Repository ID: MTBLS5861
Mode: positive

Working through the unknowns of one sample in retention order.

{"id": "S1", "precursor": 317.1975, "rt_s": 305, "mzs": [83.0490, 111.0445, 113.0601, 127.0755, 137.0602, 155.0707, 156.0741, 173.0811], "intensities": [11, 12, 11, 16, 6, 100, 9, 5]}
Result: No formula scored well. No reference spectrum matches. The spectrum may be mixed.

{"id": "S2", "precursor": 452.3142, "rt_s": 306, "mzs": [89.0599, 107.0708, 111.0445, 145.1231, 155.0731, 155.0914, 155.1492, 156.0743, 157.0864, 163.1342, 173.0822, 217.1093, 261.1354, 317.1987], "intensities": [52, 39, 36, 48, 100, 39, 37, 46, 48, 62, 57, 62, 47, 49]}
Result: Fragments with one fitting formula: 163.1342 C8H19O3+, 107.0708 C4H11O3+, 89.0599 C4H9O2+. No formula scored well. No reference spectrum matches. The spectrum may be mixed.

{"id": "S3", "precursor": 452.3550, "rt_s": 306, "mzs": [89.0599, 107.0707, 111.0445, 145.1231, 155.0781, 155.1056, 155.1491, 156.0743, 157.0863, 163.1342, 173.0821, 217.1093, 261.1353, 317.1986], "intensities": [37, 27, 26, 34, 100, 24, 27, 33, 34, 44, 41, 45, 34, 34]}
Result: Fragments with one fitting formula: 163.1342 C8H19O3+, 107.0707 C4H11O3+, 89.0599 C4H9O2+. No formula scored well. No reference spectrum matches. The spectrum may be mixed.

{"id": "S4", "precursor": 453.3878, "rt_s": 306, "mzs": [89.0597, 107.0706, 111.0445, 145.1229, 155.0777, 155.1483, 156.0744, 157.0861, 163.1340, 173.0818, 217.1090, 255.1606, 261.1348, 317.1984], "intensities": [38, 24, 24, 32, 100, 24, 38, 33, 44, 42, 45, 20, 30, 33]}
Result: Fragments with one fitting formula: 163.1340 C8H19O3+, 107.0706 C4H11O3+, 89.0597 C4H9O2+. No formula scored well. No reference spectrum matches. The spectrum may be mixed.

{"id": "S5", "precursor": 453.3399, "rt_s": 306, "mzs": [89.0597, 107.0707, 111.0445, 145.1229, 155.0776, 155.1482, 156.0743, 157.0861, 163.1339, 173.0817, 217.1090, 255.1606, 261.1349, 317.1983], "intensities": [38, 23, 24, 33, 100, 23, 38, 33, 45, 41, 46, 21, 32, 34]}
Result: Fragments with one fitting formula: 163.1339 C8H19O3+, 107.0707 C4H11O3+, 89.0597 C4H9O2+. No formula scored well. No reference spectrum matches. The spectrum may be mixed.

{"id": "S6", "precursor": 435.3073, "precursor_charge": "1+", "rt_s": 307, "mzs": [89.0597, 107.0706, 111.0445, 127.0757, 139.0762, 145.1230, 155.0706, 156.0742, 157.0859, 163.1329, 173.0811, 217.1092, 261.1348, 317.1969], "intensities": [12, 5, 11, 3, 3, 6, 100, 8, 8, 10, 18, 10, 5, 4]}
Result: Fragments with one fitting formula: 163.1329 C8H19O3+, 89.0597 C4H9O2+. No formula scored well. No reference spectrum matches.

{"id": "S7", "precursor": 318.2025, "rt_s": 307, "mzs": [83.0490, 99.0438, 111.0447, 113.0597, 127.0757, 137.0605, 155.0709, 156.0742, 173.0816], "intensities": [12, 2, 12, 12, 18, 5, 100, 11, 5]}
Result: Tentative composition C16H29O6+. What was isolated is the M+1 isotope of that ion. The spectrum may be mixed.

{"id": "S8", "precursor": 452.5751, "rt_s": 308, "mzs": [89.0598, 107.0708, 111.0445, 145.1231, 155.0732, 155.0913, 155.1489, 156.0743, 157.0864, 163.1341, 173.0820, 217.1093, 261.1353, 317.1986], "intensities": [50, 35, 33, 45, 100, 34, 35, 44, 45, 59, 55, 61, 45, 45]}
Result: Fragments with one fitting formula: 163.1341 C8H19O3+, 107.0708 C4H11O3+, 89.0598 C4H9O2+. No formula scored well. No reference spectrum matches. The spectrum may be mixed.

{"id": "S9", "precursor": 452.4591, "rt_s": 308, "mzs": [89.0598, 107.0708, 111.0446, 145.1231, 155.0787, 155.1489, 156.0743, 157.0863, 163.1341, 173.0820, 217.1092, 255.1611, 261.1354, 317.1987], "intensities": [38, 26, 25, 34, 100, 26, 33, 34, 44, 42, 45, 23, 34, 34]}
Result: Fragments with one fitting formula: 163.1341 C8H19O3+, 107.0708 C4H11O3+, 89.0598 C4H9O2+. No formula scored well. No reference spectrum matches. The spectrum may be mixed.

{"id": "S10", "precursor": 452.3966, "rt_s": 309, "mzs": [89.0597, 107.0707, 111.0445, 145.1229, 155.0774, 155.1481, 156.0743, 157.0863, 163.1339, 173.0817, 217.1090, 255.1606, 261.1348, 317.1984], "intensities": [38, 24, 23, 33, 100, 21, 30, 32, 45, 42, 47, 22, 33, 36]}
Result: Tentative composition C24H54NO6+. This spectrum alone may not be enough to confirm it. The spectrum may be mixed.

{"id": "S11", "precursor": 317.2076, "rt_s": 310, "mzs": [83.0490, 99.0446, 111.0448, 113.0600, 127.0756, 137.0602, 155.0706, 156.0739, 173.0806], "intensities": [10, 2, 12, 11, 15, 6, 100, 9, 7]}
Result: Fragments with one fitting formula: 111.0448 C6H7O2+. Tentative formulas, best first: C15H29N2O5+, score 0.27. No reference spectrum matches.

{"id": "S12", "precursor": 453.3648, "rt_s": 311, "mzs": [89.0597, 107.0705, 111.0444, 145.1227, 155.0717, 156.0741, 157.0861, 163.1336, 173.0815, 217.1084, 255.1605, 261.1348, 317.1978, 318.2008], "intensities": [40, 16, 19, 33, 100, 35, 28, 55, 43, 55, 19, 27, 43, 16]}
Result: Fragments with one fitting formula: 163.1336 C8H19O3+, 155.0717 C8H11O3+, 107.0705 C4H11O3+, 89.0597 C4H9O2+. No formula scored well. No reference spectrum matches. The spectrum may be mixed.

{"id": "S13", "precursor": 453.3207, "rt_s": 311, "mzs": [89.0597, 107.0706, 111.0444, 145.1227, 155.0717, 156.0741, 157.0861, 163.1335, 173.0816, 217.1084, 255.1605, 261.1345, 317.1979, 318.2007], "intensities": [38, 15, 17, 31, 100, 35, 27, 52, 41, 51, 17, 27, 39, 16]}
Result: Fragments with one fitting formula: 163.1335 C8H19O3+, 155.0717 C8H11O3+, 107.0706 C4H11O3+, 89.0597 C4H9O2+. No formula scored well. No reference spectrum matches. The spectrum may be mixed.

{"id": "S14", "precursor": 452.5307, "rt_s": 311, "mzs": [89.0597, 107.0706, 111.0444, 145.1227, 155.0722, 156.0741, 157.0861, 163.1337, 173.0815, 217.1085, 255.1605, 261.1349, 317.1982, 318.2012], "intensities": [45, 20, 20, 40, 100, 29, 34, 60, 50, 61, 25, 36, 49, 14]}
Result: Fragments with one fitting formula: 163.1337 C8H19O3+, 107.0706 C4H11O3+, 89.0597 C4H9O2+. No formula scored well. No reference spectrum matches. The spectrum may be mixed.

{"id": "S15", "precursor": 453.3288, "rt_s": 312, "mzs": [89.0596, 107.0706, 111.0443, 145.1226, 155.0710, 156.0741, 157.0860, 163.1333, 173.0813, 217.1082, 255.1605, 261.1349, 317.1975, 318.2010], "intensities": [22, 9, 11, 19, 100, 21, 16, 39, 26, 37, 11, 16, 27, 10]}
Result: Tentatively Bis[2-(2-butoxyethoxy)ethyl] hexandioate, CCCCOCCOCCOC(=O)CCCCC(=O)OCCOCCOCCCC (C22H42O8, [M+NH4]+). What was isolated is the M+1 isotope of that ion. The spectrum may be mixed.
